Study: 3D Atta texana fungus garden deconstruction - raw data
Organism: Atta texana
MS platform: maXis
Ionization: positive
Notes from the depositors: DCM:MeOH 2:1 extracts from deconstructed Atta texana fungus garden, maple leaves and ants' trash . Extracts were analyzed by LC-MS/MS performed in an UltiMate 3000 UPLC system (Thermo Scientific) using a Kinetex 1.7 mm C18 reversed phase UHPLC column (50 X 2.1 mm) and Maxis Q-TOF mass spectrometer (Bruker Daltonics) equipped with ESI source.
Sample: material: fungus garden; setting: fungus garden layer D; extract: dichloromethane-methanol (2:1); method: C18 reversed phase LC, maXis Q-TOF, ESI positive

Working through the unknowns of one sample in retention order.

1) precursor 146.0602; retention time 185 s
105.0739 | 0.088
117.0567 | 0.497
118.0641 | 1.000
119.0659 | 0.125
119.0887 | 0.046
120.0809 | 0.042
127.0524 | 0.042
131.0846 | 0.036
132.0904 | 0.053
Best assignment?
Ion formula C9H8NO+; adduct and structure open. A better scan would help confirm this.
Peaks: m/z 118.0641 C8H8N+ | m/z 117.0567 C8H7N+•

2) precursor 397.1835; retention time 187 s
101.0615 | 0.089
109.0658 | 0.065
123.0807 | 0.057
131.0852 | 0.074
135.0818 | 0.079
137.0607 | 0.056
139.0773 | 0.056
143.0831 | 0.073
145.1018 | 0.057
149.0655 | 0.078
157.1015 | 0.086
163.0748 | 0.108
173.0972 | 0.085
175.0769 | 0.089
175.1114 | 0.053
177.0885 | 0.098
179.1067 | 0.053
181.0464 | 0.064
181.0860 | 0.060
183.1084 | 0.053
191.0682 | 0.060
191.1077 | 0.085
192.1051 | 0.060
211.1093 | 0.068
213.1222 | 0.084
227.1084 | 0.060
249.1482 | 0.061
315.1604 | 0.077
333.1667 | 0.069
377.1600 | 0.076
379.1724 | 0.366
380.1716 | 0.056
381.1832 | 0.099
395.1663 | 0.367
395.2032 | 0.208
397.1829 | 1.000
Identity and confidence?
Best ion formula, uncertain: C18H30NaO8+. A better scan would help confirm this.

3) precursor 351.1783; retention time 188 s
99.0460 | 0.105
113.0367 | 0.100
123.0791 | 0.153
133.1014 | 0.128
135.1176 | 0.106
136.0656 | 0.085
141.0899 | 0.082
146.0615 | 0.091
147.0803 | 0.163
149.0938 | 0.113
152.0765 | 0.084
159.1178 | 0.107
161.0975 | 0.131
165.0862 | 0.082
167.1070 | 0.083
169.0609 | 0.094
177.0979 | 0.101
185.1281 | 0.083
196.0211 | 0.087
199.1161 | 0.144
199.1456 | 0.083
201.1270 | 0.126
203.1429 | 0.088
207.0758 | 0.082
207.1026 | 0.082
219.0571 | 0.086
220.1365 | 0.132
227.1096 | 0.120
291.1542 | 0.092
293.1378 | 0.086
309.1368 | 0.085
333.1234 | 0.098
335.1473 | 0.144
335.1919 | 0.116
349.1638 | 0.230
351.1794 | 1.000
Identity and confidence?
Best ion formula, uncertain: C17H28NaO6+. A better scan would help confirm this.

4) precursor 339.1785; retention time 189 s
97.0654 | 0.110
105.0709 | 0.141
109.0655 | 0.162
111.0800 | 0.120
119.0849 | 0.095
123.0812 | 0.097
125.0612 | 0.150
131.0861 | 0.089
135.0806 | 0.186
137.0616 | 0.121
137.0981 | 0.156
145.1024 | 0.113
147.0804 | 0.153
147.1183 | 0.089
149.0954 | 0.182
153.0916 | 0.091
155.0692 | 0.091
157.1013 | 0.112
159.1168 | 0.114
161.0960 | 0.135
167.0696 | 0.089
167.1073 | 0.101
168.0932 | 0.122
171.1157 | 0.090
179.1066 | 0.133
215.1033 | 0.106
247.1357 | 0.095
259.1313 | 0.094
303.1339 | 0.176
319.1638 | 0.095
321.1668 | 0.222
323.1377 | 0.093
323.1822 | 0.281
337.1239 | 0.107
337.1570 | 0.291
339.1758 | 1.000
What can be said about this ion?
Best ion formula, uncertain: C16H28NaO6+. A better scan would help confirm this.
Peaks: m/z 339.1758 precursor | m/z 321.1668 C16H26NaO5+ | m/z 179.1066 C11H15O2+ | m/z 171.1157 C13H15+ | m/z 168.0932 C13H12+• | m/z 167.1073 C10H15O2+ | m/z 167.0696 C9H11O3+ | m/z 161.0960 C11H13O+ | m/z 159.1168 C12H15+ | m/z 157.1013 C12H13+ | m/z 155.0692 C8H11O3+ | m/z 153.0916 C9H13O2+ | m/z 149.0954 C10H13O+ | m/z 147.0804 C10H11O+ | m/z 135.0806 C9H11O+ | m/z 131.0861 C10H11+ | m/z 123.0812 C8H11O+ | m/z 119.0849 C9H11+ | m/z 111.0800 C7H11O+ | m/z 109.0655 C7H9O+ | m/z 97.0654 C6H9O+

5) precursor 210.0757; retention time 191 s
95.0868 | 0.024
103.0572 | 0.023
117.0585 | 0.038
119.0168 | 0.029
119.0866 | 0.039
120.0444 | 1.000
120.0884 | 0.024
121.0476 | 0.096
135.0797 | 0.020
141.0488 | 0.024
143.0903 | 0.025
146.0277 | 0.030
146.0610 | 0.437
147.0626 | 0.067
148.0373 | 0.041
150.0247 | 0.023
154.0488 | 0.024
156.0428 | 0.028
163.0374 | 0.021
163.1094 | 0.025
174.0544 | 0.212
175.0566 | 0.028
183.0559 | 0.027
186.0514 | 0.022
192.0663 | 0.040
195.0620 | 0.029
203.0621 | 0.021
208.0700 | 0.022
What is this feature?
Likely formula C10H11NO4 ([M+H]+, ion C10H12NO4+). A better scan would help confirm this.
Peaks: m/z 192.0663 C10H10NO3+ | m/z 174.0544 C10H8NO2+ | m/z 120.0444 C7H6NO+
Ranked candidates for C10H11NO4 [M+H]+: 2-[[(2S)-2-Hydroxy-1-oxopropyl]amino]benzoic acid, CC(O)C(=O)Nc1ccccc1C(=O)O, p=0.27 | something else, p=0.73

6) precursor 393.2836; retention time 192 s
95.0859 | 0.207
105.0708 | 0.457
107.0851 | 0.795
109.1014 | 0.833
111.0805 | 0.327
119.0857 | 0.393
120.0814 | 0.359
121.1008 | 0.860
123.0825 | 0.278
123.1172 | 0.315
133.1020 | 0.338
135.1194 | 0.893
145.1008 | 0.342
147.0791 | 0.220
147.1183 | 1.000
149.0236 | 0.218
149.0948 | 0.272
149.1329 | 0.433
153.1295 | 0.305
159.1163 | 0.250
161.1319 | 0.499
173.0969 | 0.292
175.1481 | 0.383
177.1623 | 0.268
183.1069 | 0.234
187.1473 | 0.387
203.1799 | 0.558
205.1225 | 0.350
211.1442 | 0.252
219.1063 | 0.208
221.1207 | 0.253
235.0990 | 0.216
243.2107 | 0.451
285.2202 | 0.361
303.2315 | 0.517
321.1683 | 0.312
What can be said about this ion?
Small ions: 161.1319 C12H17+, 159.1163 C12H15+, 149.1329 C11H17+, 145.1008 C11H13+, 123.1172 C9H15+, 120.0814 C8H10N+, 119.0857 C9H11+, 111.0805 C7H11O+, 109.1014 C8H13+, 107.0851 C8H11+, 95.0859 C7H11+. Often a marker: 120.0814 (phenylalanine immonium); isomers are possible. Formula: undetermined. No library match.

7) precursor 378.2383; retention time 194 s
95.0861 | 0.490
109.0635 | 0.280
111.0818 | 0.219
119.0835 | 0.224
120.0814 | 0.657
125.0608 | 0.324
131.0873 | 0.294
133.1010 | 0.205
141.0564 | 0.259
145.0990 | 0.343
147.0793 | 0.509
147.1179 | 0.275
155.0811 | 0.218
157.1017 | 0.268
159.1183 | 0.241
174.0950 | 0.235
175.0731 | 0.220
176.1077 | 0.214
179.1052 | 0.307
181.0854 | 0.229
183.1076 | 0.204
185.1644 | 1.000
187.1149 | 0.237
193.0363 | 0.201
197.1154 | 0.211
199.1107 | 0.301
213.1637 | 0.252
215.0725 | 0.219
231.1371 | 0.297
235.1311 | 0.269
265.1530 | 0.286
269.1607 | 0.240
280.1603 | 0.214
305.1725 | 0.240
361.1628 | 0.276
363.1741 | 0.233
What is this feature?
Likely formula C20H31N3O4 ([M+H]+, ion C20H32N3O4+). A better scan would help confirm this.
Peaks: m/z 305.1725 C16H23N3O3+• | m/z 269.1607 C14H23NO4+• | m/z 265.1530 C14H21N2O3+ | m/z 235.1311 C12H17N3O2+• | m/z 231.1371 C15H19O2+ | m/z 213.1637 C16H21+ | m/z 199.1107 C14H15O+ | m/z 197.1154 C9H15N3O2+• | m/z 193.0363 C9H7NO4+• | m/z 185.1644 C10H21N2O+ | m/z 181.0854 C10H13O3+ | m/z 179.1052 C9H13N3O+• | m/z 176.1077 C11H14NO+ | m/z 175.0731 C9H9N3O+• | m/z 157.1017 C12H13+ | m/z 155.0811 C7H11N2O2+ | m/z 147.0793 C8H9N3+• | m/z 141.0564 C10H7N+• | m/z 133.1010 C10H13+ | m/z 120.0814 C8H10N+ | m/z 109.0635 C5H7N3+• | m/z 95.0861 C7H11+
Ranked candidates for C20H31N3O4 [M+H]+: Val-Ile-Phe, CCC(C)C(NC(=O)C(N)C(C)C)C(=O)NC(Cc1ccccc1)C(=O)O, p=0.06 | Val-Leu-Phe, CC(C)CC(NC(=O)C(N)C(C)C)C(=O)NC(Cc1ccccc1)C(=O)O, p=0.05 | Leu-Val-Phe, CC(C)CC(N)C(=O)NC(C(=O)NC(Cc1ccccc1)C(=O)O)C(C)C, p=0.04 | Ile-Val-Phe, CCC(C)C(N)C(=O)NC(C(=O)NC(Cc1ccccc1)C(=O)O)C(C)C, p=0.03 | something else, p=0.82

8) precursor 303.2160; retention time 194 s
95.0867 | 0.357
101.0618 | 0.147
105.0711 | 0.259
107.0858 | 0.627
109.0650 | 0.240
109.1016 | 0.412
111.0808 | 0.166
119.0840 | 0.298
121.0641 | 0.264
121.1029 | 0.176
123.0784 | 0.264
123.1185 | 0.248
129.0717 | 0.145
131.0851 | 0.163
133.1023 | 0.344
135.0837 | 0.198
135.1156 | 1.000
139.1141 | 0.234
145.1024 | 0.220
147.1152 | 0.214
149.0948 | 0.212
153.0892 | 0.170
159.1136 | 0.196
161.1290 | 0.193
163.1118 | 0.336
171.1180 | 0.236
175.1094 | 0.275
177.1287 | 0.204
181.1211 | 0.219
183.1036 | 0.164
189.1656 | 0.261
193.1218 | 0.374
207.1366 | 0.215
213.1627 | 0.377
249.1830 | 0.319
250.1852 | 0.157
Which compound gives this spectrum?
Ion formula C16H31O5+; adduct and structure open. A better scan would help confirm this.

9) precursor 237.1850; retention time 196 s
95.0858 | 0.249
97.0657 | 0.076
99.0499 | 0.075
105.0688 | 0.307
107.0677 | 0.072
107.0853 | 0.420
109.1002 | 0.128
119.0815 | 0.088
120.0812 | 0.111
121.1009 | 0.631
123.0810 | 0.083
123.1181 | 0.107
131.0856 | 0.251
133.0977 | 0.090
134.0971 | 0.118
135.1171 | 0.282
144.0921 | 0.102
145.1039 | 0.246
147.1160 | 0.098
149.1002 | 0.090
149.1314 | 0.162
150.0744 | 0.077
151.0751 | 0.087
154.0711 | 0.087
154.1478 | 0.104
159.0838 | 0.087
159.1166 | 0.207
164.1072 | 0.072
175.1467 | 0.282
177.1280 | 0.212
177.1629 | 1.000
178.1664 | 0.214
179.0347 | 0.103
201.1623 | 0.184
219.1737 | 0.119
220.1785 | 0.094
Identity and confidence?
Losses from the precursor: H2O to 219.1737. Tentative formulas, best first: C15H25O2+ 0.92. Assuming C15H25O2+: fragments: 219.1737 C15H23O+, 177.1629 C13H21+, 177.1280 C12H17O+, 159.1166 C12H15+, 151.0751 C9H11O2+, 149.1314 C11H17+, 147.1160 C11H15+, 135.1171 C10H15+, 123.0810 C8H11O+, 109.1002 C8H13+, 107.0853 C8H11+, 105.0688 C8H9+, 97.0657 C6H9O+, 95.0858 C7H11+. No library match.

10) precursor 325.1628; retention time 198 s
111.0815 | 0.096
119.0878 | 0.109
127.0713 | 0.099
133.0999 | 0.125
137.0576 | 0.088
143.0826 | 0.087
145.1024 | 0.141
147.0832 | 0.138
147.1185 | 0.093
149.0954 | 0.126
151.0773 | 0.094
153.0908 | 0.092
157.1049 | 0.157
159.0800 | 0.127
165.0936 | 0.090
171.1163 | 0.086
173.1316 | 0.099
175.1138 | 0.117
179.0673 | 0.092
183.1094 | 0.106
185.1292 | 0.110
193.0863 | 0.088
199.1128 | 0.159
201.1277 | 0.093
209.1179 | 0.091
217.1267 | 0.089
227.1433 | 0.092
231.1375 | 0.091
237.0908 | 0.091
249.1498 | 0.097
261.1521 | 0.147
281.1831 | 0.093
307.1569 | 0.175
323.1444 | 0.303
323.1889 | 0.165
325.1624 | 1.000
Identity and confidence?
Ion formula C17H25O6+; adduct and structure open. A better scan would help confirm this.

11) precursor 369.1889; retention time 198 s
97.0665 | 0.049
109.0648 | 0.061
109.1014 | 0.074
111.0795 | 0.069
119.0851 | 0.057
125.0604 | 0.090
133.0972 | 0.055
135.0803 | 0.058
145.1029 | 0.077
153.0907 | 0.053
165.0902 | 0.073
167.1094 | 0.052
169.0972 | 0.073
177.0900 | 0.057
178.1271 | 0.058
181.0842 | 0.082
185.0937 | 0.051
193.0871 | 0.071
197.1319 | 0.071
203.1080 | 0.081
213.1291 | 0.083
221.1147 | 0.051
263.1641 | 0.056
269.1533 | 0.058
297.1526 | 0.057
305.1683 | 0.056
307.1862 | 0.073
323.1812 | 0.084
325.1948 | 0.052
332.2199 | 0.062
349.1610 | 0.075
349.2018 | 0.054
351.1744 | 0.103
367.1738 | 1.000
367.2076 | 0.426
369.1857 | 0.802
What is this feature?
Small ions: 169.0972 C8H13N2O2+, 135.0803 C9H11O+, 133.0972 C5H13N2O2+, 125.0604 C7H9O2+, 119.0851 C9H11+, 109.1014 C8H13+, 109.0648 C7H9O+. Formula: undetermined. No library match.

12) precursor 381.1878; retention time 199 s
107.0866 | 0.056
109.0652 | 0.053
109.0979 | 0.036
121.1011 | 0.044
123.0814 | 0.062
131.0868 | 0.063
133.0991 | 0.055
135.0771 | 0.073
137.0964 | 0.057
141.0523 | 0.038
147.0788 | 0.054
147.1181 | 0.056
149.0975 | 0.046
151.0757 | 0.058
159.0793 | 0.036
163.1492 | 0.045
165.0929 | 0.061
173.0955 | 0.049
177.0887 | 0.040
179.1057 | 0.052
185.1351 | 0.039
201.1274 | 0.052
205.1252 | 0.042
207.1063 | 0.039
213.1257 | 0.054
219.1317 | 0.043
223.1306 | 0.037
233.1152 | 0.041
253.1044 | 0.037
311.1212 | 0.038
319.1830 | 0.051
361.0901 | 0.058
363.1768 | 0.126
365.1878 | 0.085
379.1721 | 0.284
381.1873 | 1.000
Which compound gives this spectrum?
Best ion formula, uncertain: C18H30NaO7+.

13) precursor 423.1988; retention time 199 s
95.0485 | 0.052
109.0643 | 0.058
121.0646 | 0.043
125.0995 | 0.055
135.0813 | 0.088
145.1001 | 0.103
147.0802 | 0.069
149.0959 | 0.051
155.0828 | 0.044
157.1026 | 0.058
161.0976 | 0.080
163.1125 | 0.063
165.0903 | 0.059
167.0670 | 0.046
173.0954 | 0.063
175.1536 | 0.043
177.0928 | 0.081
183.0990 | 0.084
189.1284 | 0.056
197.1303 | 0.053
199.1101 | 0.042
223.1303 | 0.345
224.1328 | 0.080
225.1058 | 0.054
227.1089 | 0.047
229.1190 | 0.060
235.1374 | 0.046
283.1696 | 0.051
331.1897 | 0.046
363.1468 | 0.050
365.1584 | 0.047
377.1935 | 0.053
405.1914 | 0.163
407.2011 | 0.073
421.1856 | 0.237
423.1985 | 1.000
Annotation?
Best ion formula, uncertain: C20H32NaO8+. A better scan would help confirm this.

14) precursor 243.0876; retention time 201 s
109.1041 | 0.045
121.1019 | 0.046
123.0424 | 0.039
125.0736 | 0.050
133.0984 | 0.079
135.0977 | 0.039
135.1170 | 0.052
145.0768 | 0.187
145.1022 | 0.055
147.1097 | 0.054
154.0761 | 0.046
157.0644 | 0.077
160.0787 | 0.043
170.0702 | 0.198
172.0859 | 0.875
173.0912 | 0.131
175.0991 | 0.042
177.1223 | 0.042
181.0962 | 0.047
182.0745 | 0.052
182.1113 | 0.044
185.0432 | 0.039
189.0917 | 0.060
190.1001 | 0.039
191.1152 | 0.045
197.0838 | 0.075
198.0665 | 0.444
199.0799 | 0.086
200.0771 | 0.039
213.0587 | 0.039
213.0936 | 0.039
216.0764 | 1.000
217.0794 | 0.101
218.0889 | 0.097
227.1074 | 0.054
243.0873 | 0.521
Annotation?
Likely lumichrome, Cc1cc2nc3[nH]c(=O)[nH]c(=O)c3nc2cc1C (C12H10N4O2, [M+H]+).
Peaks: m/z 243.0873 precursor | m/z 216.0764 C11H10N3O2+ | m/z 198.0665 C11H8N3O+ | m/z 172.0859 C10H10N3+ | m/z 170.0702 C10H8N3+ | m/z 145.0768 C9H9N2+
Ranked candidates for C12H10N4O2 [M+H]+: lumichrome, Cc1cc2nc3[nH]c(=O)[nH]c(=O)c3nc2cc1C, p=0.83 | something else, p=0.17

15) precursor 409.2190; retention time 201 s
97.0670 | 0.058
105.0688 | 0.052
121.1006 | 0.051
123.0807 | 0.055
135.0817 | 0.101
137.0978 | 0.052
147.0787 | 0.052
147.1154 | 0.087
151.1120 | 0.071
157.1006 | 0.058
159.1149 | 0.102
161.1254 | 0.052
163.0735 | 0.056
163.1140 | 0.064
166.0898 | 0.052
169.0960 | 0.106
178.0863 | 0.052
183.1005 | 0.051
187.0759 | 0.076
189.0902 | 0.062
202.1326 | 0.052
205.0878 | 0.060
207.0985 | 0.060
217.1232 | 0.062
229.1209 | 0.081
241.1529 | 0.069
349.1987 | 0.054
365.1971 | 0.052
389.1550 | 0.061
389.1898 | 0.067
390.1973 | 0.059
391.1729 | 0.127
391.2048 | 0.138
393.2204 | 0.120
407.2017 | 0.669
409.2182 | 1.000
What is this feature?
Best ion formula, uncertain: C20H34NaO7+.

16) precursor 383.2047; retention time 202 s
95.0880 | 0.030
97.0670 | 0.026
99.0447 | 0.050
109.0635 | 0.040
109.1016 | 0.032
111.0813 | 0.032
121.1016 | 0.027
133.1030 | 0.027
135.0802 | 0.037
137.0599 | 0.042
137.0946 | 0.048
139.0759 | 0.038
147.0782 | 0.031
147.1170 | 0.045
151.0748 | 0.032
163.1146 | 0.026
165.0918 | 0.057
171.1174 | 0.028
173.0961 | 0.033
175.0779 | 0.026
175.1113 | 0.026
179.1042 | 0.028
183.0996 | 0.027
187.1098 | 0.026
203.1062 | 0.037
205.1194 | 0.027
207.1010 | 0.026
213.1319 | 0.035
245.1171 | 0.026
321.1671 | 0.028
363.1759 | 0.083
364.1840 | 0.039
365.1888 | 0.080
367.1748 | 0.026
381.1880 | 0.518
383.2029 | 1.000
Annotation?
Small ions: 171.1174 C13H15+, 147.1170 C11H15+, 139.0759 C8H11O2+, 109.1016 C8H13+, 99.0447 C5H7O2+. Formula: undetermined. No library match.
